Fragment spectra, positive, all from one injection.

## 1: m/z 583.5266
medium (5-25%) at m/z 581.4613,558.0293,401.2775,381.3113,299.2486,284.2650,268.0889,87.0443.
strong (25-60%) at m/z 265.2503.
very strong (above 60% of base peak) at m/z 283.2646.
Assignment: Composition C36H71O5+; not identified further. This scan alone may not settle the call. RT = 573 s

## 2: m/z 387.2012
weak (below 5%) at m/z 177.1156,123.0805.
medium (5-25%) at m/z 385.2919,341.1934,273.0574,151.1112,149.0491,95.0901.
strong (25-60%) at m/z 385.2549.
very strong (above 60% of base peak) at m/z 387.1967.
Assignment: Mass differences fit CH2O2 to 341.1934. Fragments with one fitting formula: 123.0805 C8H11O+. Formula: undetermined. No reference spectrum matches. RT = 573 s

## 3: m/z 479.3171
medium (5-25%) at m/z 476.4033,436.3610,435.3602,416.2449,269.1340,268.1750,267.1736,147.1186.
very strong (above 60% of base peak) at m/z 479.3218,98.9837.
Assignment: Formula: undetermined. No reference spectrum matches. RT = 574 s

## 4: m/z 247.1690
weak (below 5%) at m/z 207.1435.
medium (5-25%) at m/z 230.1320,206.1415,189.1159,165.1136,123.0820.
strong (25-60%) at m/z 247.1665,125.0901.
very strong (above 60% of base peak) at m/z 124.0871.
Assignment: Best ion formula, uncertain: C16H23O2+. This scan alone may not settle the call. Confidence 0.87. RT = 577 s

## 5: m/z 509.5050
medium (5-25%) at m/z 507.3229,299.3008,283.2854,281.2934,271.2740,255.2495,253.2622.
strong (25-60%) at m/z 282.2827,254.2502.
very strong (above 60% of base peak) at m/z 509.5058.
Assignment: Best ion formula, uncertain: C32H65N2O2+. This scan alone may not settle the call. RT = 580 s

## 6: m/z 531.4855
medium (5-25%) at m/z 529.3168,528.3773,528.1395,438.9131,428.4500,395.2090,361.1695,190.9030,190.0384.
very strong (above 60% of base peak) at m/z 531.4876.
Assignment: Best ion formula, uncertain: C32H64N2NaO2+. This ion alone may not settle the call. RT = 581 s

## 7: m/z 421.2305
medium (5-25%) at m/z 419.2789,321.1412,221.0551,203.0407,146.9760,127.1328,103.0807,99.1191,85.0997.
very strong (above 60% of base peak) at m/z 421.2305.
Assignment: Composition C18H39NaO7P+; not identified further. This scan alone may not settle the call. RT = 582 s

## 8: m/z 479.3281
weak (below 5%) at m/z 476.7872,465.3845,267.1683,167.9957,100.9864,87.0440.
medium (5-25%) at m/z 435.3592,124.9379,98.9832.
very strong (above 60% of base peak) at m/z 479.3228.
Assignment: Fragments with one fitting formula: 87.0440 C4H7O2+. Formula: undetermined. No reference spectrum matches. RT = 584 s

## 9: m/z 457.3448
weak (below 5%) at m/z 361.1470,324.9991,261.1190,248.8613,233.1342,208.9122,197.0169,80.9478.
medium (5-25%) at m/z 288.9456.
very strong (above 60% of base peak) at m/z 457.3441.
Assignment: Best ion formula, uncertain: C28H45N2O3+. This scan alone may not settle the call. RT = 586 s

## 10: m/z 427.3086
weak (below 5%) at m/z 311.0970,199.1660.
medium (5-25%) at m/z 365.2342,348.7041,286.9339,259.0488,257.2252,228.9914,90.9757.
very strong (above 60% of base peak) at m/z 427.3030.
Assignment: Best ion formula, uncertain: C25H39N4O2+. This scan alone may not settle the call. RT = 592 s

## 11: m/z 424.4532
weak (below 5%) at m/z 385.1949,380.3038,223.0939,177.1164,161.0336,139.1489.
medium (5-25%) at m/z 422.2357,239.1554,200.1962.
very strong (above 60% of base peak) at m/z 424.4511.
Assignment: Best ion formula, uncertain: C28H58NO+. This scan alone may not settle the call. RT = 597 s

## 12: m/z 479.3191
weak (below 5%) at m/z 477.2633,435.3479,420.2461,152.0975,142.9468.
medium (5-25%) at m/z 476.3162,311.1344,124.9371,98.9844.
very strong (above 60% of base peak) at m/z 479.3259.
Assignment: Mass differences fit C3H9N to 420.2461. Formula: undetermined. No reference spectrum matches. RT = 597 s

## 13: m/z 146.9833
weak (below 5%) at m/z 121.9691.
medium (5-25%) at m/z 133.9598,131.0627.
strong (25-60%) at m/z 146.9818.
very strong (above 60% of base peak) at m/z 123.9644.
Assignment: Likely inorganic or metal-containing ion. Confidence 0.80. RT = 600 s

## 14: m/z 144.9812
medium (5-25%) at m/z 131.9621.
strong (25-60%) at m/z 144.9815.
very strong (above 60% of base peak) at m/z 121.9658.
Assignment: Likely inorganic or metal-containing ion. Confidence 0.80. RT = 601 s

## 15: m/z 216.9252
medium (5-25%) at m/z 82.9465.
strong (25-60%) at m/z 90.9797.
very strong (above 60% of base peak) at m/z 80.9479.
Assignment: Likely inorganic or metal-containing ion. Confidence 0.80. RT = 609 s

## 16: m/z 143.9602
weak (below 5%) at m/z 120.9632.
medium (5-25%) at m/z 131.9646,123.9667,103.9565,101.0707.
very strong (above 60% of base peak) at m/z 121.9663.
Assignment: Likely inorganic or metal-containing ion. This scan alone may not settle the call. Confidence 0.52. RT = 611 s

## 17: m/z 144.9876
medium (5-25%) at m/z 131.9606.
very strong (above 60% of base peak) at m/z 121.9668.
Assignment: Likely inorganic or metal-containing ion. Confidence 0.80. RT = 612 s

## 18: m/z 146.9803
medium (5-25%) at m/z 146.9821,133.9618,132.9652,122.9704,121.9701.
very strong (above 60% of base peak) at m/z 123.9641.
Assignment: Likely inorganic or metal-containing ion. Confidence 0.80. RT = 614 s

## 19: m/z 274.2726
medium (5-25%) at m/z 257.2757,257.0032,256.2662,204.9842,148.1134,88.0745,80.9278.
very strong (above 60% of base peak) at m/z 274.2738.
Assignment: Best ion formula, uncertain: C16H36NO2+. This scan alone may not settle the call. RT = 616 s

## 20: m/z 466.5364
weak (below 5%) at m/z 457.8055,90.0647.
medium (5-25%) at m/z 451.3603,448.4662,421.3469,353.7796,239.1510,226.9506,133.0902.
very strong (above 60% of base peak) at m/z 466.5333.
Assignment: Best ion formula, uncertain: C32H68N+. This scan alone may not settle the call. RT = 620 s

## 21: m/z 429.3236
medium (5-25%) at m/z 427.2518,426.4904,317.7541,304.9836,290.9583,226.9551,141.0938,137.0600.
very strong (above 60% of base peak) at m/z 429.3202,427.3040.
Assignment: Best ion formula, uncertain: C24H45O6+. This scan alone may not settle the call. RT = 623 s

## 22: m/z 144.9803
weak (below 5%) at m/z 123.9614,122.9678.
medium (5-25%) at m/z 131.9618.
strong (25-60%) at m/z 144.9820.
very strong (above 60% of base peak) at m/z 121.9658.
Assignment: Likely inorganic or metal-containing ion. Confidence 0.80. RT = 623 s

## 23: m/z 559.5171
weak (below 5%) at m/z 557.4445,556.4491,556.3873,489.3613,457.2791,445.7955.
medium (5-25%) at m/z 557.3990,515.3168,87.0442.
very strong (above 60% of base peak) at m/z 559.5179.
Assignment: Best ion formula, uncertain: C34H68N2NaO2+. This ion alone may not settle the call. RT = 623 s

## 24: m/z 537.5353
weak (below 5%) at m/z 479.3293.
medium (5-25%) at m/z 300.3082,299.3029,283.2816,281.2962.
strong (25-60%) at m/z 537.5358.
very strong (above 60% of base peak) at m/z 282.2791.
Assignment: Likely formula C34H68N2O2 ([M+H]+, ion C34H69N2O2+). This scan alone may not settle the call. Confidence 0.93. RT = 624 s.
Chance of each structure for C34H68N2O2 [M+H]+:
N-[2-(hexadecanoylamino)ethyl]hexadecanamide, CCCCCCCCCCCCCCCC(=O)NCCNC(=O)CCCCCCCCCCCCCCC 0.45
none of these 0.55
Peak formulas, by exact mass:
281.2962 C18H37N2+
282.2791 C18H36NO+
537.5358 C34H69N2O2+ (precursor)

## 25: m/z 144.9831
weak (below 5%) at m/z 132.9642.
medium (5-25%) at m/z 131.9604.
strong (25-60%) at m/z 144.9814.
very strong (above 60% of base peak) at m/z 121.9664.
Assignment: Best ion formula, uncertain: C5H2N2NaS+. This scan alone may not settle the call. Some main peaks are unassigned, so the spectrum may be mixed. RT = 628 s

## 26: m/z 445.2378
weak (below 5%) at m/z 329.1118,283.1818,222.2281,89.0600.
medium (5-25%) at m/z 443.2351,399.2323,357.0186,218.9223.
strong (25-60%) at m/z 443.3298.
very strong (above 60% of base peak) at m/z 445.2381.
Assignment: Mass differences fit CH2O2 to 399.2323. Fragments with one fitting formula: 89.0600 C4H9O2+. Formula: undetermined. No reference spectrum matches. RT = 628 s

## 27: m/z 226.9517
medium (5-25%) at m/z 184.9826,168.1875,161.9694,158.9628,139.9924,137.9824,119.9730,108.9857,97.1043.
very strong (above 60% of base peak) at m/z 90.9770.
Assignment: Likely inorganic or metal-containing ion. Confidence 0.80. RT = 629 s

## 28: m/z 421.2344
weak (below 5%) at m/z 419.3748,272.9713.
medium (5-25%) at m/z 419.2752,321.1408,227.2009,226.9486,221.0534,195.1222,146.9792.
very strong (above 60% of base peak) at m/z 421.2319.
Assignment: Best ion formula, uncertain: C18H39NaO7P+. RT = 631 s

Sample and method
Species: Homo sapiens
MS platform: maXis
Study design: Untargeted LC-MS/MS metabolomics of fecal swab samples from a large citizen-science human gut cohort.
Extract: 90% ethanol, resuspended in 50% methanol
Material: feces
Clinical group: unhealthy (not otherwise specified)
Title: AmericanGut3K dataset
